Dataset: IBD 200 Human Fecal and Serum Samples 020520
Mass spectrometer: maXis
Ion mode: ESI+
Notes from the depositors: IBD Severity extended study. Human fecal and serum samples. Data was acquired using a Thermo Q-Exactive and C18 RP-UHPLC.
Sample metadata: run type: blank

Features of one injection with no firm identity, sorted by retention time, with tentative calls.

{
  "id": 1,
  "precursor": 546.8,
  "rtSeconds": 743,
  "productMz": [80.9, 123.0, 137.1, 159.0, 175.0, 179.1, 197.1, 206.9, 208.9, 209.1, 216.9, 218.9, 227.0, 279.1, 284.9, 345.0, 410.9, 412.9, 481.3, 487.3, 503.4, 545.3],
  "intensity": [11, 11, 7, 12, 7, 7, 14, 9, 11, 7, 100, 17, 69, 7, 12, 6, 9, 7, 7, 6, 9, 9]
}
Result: Reads as inorganic or metal-containing ion. A better scan would help confirm this.

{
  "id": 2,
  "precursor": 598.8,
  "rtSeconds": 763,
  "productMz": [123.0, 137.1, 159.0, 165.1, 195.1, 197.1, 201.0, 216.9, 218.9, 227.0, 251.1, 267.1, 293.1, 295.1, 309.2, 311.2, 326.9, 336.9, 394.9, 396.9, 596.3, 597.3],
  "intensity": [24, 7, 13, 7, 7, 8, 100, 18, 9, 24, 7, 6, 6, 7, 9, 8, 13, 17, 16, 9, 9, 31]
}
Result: Reads as inorganic or metal-containing ion. A better scan would help confirm this.

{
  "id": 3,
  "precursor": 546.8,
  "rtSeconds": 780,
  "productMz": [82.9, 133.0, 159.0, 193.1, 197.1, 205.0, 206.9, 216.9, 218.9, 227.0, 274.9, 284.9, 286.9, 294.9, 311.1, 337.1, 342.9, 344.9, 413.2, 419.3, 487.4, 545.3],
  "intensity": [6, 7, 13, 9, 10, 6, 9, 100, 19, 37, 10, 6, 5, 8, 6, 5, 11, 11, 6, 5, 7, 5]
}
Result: Reads as inorganic or metal-containing ion. A better scan would help confirm this.

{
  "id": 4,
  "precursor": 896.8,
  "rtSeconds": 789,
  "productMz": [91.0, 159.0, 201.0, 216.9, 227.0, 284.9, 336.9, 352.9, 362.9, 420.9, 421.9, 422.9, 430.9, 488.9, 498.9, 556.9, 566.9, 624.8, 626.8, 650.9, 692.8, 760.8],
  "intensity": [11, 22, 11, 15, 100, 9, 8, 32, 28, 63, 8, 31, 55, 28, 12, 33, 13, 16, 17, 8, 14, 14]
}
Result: Probably not a sample metabolite as such: salt cluster ion, C12H12O24ClNa14+.

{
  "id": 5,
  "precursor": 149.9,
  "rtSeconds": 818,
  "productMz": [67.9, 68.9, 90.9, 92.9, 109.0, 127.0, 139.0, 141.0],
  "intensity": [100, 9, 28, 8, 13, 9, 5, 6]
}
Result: Reads as inorganic or metal-containing ion.
